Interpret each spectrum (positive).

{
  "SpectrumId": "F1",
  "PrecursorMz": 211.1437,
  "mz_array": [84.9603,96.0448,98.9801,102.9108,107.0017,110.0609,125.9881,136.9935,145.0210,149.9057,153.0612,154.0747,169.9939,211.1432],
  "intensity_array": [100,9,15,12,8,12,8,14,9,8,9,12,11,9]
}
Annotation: Ion formula probably C11H19N2O2+. Another ion of the same compound would help confirm this. Some main peaks are unassigned, so the spectrum may be mixed. Elutes at 111 s.

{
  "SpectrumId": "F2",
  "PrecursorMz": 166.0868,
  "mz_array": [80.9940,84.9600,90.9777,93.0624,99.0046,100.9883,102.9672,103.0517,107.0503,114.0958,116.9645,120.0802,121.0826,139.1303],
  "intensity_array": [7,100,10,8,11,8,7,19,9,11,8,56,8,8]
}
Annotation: Mass differences fit CH2O2 to 120.0802. Ion formula probably C9H12NO2+. This scan alone may not settle the call. Some main peaks are unassigned, so the spectrum may be mixed. Elutes at 60 s.

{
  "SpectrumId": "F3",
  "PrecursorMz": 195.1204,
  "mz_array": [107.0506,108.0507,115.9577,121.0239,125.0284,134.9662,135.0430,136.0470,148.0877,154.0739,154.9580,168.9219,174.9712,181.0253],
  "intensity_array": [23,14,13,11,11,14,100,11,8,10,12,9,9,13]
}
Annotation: Ion formula probably C11H16NO2+. The selected precursor is its M+1 isotope peak. Elutes at 117 s.

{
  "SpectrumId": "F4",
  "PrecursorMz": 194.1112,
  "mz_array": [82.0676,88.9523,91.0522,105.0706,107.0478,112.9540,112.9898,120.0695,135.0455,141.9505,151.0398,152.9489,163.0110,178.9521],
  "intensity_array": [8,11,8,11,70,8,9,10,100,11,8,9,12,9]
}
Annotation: Not annotated. Elutes at 126 s.

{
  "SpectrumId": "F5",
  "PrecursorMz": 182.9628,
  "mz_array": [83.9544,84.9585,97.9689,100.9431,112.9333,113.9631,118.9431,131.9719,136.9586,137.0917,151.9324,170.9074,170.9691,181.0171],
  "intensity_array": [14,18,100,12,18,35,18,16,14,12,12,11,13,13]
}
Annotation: Reads as inorganic or metal-containing ion. (p = 0.65). Elutes at 112 s.

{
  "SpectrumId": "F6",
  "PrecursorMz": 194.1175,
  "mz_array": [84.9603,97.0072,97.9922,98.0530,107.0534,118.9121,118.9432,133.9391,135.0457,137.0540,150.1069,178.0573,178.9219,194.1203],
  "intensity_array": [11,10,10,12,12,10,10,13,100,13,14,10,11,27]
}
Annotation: Ion formula probably C11H16NO2+. Some main peaks are unassigned, so the spectrum may be mixed. Elutes at 88 s.

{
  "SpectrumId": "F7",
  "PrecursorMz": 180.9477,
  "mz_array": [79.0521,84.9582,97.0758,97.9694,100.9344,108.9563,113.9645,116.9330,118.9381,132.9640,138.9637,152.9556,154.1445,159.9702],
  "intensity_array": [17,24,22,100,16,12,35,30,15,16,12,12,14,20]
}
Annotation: Reads as inorganic or metal-containing ion. (p = 0.65). Elutes at 124 s.

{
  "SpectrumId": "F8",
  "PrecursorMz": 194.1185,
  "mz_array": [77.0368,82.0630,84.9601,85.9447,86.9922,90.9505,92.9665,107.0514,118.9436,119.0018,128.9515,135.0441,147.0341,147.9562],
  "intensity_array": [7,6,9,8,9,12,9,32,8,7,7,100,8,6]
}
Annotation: Mass differences fit C3H9N to 135.0441. Composition C11H16NO2+; not identified further. This scan alone may not settle the call. (p = 0.97). Elutes at 57 s.

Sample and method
MS platform: maXis
Method: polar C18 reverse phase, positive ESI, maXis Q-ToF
Run type: blank
Study: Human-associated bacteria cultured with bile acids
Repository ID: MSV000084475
